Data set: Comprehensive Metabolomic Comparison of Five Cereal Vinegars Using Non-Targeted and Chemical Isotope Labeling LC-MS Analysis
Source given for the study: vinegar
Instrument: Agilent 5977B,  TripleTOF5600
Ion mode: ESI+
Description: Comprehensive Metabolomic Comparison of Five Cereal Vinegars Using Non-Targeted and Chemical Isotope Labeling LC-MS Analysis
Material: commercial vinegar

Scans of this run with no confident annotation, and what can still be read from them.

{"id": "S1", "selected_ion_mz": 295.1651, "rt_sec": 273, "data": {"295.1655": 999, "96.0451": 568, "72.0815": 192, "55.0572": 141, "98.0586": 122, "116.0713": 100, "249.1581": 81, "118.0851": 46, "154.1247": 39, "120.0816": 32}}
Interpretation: Likely H-Tyr-Leu-OH, CC(C)CC(NC(=O)C(N)Cc1ccc(O)cc1)C(=O)O or a close isomer (C15H22N2O4, [M+H]+). Likely class: Carboxylic acids and derivatives. A better scan would help confirm this.
Ranked candidates for C15H22N2O4 [M+H]+: 0.33 H-Tyr-Leu-OH, CC(C)CC(NC(=O)C(N)Cc1ccc(O)cc1)C(=O)O | 0.08 H-Tyr-Ile-OH, CCC(C)C(NC(=O)C(N)Cc1ccc(O)cc1)C(=O)O | 0.59 something else
Fragment ions: 72.0815 C4H10N+ | 96.0451 C5H6NO+ | 116.0713 C5H10NO2+ | 120.0816 C8H10N+ | 295.1655 C15H23N2O4+ precursor

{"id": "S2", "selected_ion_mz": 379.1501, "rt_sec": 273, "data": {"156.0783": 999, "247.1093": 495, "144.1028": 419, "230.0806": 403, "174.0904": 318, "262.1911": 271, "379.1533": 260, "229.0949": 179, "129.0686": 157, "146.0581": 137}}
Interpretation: Losses from the precursor: C5H8O4 to 247.1093. By mass alone: 144.1028 C7H14NO2+. No formula scored well. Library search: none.

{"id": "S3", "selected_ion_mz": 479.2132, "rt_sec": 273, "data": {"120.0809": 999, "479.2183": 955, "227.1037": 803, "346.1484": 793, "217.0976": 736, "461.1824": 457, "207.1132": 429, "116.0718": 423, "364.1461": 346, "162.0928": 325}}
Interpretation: By mass alone: 120.0809 C8H10N+, 116.0718 C5H10NO2+. Often a marker: 120.0809 (phenylalanine immonium); isomers are possible. No formula scored well. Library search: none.

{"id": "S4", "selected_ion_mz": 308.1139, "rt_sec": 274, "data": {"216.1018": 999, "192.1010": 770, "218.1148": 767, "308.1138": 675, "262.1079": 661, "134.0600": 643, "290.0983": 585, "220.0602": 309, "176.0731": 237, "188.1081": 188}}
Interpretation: Best ion formula, uncertain: C15H18NO6+.
Fragment ions: 134.0600 C8H8NO+ | 188.1081 C12H14NO+ | 192.1010 C11H14NO2+ | 216.1018 C13H14NO2+ (C2H4O4 lost) | 220.0602 C11H10NO4+ (C4H8O2 lost) | 262.1079 C14H16NO4+ (CH2O2 lost) | 308.1138 C15H18NO6+ precursor

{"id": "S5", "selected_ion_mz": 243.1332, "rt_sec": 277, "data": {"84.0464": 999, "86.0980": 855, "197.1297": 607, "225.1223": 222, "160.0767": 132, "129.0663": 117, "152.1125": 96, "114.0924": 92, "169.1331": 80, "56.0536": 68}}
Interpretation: Losses from the precursor: H2O to 225.1223. By mass alone: 114.0924 C6H12NO+. No formula scored well. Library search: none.

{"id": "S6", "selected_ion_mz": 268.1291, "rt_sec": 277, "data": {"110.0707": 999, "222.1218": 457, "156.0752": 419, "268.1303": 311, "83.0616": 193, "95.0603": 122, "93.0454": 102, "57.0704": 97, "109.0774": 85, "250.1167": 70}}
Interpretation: By mass alone: 95.0603 C5H7N2+, 83.0616 C4H7N2+, 57.0704 C4H9+. No formula scored well. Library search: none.

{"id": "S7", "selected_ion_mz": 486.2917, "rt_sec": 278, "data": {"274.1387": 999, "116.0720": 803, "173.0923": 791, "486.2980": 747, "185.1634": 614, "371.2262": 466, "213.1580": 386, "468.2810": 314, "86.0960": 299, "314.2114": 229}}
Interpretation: Losses from the precursor: H2O to 468.2810. By mass alone: 86.0960 C5H12N+. Often a marker: 86.0960 (leucine or isoleucine immonium); isomers are possible. No formula scored well. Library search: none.

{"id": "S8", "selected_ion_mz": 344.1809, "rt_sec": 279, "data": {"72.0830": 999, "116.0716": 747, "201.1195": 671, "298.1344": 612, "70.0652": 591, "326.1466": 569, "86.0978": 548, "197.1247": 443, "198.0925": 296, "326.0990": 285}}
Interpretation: Best ion formula, uncertain: C15H26N3O6+.

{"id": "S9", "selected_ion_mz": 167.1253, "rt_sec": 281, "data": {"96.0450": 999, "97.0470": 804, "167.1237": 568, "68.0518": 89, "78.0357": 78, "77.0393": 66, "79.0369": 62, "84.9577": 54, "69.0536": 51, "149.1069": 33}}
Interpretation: No formula scored well. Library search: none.

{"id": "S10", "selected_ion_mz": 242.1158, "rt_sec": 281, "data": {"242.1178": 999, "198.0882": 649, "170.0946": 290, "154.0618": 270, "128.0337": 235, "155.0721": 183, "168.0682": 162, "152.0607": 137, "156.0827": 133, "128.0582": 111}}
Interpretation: Best ion formula, uncertain: C15H16NO2+. Some main peaks are unassigned, so the spectrum may be mixed.

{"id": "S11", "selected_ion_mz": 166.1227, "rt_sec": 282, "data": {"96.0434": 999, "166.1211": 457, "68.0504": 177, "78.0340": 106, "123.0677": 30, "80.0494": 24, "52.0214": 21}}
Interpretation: By mass alone: 78.0340 C5H4N+, 68.0504 C4H6N+. No formula scored well. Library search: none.

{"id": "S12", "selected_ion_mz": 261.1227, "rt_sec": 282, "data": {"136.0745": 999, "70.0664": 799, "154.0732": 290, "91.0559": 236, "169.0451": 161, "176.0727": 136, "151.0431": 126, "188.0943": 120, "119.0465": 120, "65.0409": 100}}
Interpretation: No formula scored well. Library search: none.

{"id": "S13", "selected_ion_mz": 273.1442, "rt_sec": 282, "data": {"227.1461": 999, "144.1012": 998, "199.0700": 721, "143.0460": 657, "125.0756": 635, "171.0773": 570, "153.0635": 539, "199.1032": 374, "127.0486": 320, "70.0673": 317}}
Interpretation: Losses from the precursor: C5H7NO3 to 144.1012. No formula scored well. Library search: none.

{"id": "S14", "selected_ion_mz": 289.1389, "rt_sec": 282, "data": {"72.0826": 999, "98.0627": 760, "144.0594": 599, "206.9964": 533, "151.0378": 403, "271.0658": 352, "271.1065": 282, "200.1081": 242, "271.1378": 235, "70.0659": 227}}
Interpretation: By mass alone: 70.0659 C4H8N+. Often a marker: 70.0659 (proline immonium); isomers are possible. No formula scored well. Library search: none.

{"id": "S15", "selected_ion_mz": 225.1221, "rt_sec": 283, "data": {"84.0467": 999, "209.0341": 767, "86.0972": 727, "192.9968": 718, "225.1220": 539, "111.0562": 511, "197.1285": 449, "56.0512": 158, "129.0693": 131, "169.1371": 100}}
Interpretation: Best ion formula, uncertain: C11H17N2O3+. This spectrum alone may not be enough to confirm it. Some main peaks are unassigned, so the spectrum may be mixed.

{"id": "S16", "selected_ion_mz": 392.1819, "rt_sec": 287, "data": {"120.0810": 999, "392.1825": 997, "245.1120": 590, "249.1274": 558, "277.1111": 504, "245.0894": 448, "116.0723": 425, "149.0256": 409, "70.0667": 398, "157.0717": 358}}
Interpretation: [M+H]+ of C19H25N3O6; a weak lead is Phe-Glu-Pro, NC(Cc1ccccc1)C(=O)NC(CCC(=O)O)C(=O)N1CCCC1C(=O)O or something close to it. Likely class: Carboxylic acids and derivatives. A better scan would help confirm this.
Ranked candidates for C19H25N3O6 [M+H]+: 0.68 Phe-Glu-Pro, NC(Cc1ccccc1)C(=O)NC(CCC(=O)O)C(=O)N1CCCC1C(=O)O | 0.32 something else
Fragment ions: 120.0810 C8H10N+ | 245.0894 C10H15NO6+• | 245.1120 C10H17N2O5+ | 249.1274 C18H17O+ | 277.1111 C18H15NO2+• | 392.1825 C19H26N3O6+ precursor

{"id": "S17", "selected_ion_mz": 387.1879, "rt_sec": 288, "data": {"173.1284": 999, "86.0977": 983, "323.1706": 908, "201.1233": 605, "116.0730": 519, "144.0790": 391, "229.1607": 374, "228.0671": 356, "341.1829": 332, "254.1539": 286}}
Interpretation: Losses from the precursor: CH2O2 to 341.1829. No formula scored well. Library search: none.

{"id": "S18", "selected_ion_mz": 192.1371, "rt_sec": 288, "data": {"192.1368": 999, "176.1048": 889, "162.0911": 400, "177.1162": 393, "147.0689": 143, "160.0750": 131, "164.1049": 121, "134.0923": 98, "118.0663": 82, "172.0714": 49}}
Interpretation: By mass alone: 118.0663 C8H8N+. No formula scored well. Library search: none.

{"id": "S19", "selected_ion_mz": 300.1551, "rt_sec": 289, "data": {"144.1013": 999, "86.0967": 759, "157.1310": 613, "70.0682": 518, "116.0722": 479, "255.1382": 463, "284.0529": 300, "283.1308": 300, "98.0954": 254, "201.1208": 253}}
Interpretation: Best ion formula, uncertain: C13H22N3O5+.

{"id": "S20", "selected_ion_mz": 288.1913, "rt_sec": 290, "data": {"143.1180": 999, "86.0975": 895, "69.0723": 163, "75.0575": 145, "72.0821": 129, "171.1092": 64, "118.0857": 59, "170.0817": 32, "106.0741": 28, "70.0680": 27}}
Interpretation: By mass alone: 118.0857 C5H12NO2+, 86.0975 C5H12N+. Often a marker: 86.0975 (leucine or isoleucine immonium); isomers are possible. Ranked ion formulas (unconfirmed): C13H26N3O4+ (score 0.23, explains 47%). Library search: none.

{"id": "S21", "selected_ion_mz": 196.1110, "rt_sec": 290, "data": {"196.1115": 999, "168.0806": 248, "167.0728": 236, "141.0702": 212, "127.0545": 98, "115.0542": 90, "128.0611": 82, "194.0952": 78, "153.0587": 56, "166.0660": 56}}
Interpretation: C14H14N+; most likely C14H13N as [M+H]+. No structure assigned.
Fragment ions: 115.0542 C9H7+ (C5H7N lost) | 127.0545 C10H7+ (C4H7N lost) | 128.0611 C10H8+• | 141.0702 C11H9+ (C3H5N lost) | 153.0587 C11H7N+• | 166.0660 C12H8N+ (C2H6 lost) | 167.0728 C12H9N+• | 168.0806 C12H10N+ (C2H4 lost) | 196.1115 C14H14N+ precursor

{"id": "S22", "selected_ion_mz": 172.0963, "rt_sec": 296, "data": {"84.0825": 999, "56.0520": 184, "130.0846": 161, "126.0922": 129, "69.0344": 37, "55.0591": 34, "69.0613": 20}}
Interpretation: Best ion formula, uncertain: C8H14NO3+. This spectrum alone may not be enough to confirm it. Some main peaks are unassigned, so the spectrum may be mixed.

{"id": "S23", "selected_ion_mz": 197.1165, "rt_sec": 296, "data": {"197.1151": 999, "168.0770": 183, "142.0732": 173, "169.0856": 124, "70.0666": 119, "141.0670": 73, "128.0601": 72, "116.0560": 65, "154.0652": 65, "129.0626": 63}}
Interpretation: Best ion formula, uncertain: C14H14N+. What was isolated is the M+1 isotope of that ion.

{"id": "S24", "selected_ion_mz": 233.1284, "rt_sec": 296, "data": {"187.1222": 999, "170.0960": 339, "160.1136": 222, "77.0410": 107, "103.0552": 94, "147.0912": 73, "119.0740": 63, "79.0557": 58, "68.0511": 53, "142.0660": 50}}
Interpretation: Ranked ion formulas (unconfirmed): C13H17N2O2+ (score 0.93, explains 52%). The first would be C13H16N2O2 as [M+H]+. Under C13H17N2O2+: fragment formulas: 187.1222 C12H15N2+, 170.0960 C12H12N+, 147.0912 C9H11N2+, 142.0660 C10H8N+, 103.0552 C8H7+. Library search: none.

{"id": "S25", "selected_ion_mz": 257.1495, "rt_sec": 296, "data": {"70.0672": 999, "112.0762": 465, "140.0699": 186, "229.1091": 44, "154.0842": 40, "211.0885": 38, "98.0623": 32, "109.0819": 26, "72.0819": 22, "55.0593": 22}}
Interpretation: Best ion formula, uncertain: C12H21N2O4+. Some main peaks are unassigned, so the spectrum may be mixed.

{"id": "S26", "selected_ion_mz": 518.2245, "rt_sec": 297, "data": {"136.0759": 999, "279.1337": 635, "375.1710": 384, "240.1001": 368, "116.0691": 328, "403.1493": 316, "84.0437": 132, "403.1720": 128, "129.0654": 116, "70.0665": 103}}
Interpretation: C24H32N5O8+; most likely C24H31N5O8 as [M+H]+. No structure assigned. A better scan would help confirm this.
Ranked candidates for C24H31N5O8 [M+H]+: 0.11 NC(=O)CCC(NC(=O)C1CCC(=O)N1)C(=O)NC(Cc1ccc(O)cc1)C(=O)N1CCCC1C(=O)O (in silico) | 0.89 something else
Fragment ions: 84.0437 C4H6NO+ | 129.0654 C5H9N2O2+ | 136.0759 C8H10NO+ | 279.1337 C14H19N2O4+ | 375.1710 C23H23N2O3+ | 403.1493 C20H23N2O7+

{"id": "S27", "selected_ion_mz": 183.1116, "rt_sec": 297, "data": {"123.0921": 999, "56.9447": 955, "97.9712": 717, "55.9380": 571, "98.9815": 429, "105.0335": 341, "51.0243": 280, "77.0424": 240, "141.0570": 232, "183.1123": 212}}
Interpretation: Losses from the precursor: C2H4O2 to 123.0921. By mass alone: 123.0921 C7H11N2+. No formula scored well. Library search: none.

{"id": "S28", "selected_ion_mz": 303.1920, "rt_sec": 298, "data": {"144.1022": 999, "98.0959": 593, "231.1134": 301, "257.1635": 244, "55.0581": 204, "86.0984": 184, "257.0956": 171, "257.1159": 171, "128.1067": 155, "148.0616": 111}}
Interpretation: Best ion formula, uncertain: C14H27N2O5+. This spectrum alone may not be enough to confirm it.
Fragment ions: 98.0959 C6H12N+ | 128.1067 C7H14NO+ | 144.1022 C7H14NO2+ | 148.0616 C5H10NO4+

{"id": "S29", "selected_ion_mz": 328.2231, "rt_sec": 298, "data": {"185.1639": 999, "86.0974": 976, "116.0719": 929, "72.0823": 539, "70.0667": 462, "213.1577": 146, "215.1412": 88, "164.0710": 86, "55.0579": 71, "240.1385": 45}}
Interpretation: [M+H]+ of C16H29N3O4; a weak lead is Leu-Val-Pro, CC(C)CC(N)C(=O)NC(C(=O)N1CCCC1C(=O)O)C(C)C or something close to it.
Ranked candidates for C16H29N3O4 [M+H]+: 0.10 Ile-Val-Pro, CCC(C)C(N)C(=O)NC(C(=O)N1CCCC1C(=O)O)C(C)C | 0.08 Val-Ile-Pro, CCC(C)C(NC(=O)C(N)C(C)C)C(=O)N1CCCC1C(=O)O | 0.06 Leu-Val-Pro, CC(C)CC(N)C(=O)NC(C(=O)N1CCCC1C(=O)O)C(C)C | 0.04 Val-Leu-Pro, CC(C)CC(NC(=O)C(N)C(C)C)C(=O)N1CCCC1C(=O)O | 0.72 something else
Fragment ions: 86.0974 C5H12N+ | 116.0719 C5H10NO2+ | 164.0710 C9H10NO2+ | 185.1639 C10H21N2O+

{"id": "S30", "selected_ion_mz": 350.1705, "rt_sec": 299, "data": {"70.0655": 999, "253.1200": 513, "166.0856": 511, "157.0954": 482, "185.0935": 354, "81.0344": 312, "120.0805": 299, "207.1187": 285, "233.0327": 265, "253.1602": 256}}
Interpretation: By mass alone: 120.0805 C8H10N+, 81.0344 C5H5O+, 70.0655 C4H8N+. Often a marker: 120.0805 (phenylalanine immonium), 70.0655 (proline immonium); isomers are possible. No formula scored well. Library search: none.

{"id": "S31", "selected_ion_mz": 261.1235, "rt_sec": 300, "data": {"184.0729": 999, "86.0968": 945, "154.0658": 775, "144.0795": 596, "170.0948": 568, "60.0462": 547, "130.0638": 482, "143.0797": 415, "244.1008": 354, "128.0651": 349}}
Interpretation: By mass alone: 86.0968 C5H12N+. No formula scored well. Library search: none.

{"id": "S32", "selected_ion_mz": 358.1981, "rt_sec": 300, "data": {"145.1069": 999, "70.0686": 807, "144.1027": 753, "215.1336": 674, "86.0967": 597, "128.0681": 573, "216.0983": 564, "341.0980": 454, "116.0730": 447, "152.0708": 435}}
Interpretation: Best ion formula, uncertain: C16H28N3O6+. This spectrum alone may not be enough to confirm it.

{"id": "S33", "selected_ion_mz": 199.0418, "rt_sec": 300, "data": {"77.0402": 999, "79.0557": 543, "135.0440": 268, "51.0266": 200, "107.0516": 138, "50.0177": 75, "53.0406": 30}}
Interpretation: Best ion formula, uncertain: C9H11O3S+. This spectrum alone may not be enough to confirm it. Some main peaks are unassigned, so the spectrum may be mixed.

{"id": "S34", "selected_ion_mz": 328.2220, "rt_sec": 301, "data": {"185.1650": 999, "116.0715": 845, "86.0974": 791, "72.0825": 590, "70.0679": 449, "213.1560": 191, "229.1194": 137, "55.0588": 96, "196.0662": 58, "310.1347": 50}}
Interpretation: [M+H]+ of C16H29N3O4; a weak lead is Leu-Val-Pro, CC(C)CC(N)C(=O)NC(C(=O)N1CCCC1C(=O)O)C(C)C or something close to it. Likely class: Carboxylic acids and derivatives.
Ranked candidates for C16H29N3O4 [M+H]+: 0.10 Ile-Val-Pro, CCC(C)C(N)C(=O)NC(C(=O)N1CCCC1C(=O)O)C(C)C | 0.08 Val-Ile-Pro, CCC(C)C(NC(=O)C(N)C(C)C)C(=O)N1CCCC1C(=O)O | 0.06 Leu-Val-Pro, CC(C)CC(N)C(=O)NC(C(=O)N1CCCC1C(=O)O)C(C)C | 0.04 Val-Leu-Pro, CC(C)CC(NC(=O)C(N)C(C)C)C(=O)N1CCCC1C(=O)O | 0.72 something else
Fragment ions: 86.0974 C5H12N+ | 116.0715 C5H10NO2+ | 185.1650 C10H21N2O+ | 229.1194 C10H17N2O4+ (C6H13N lost)
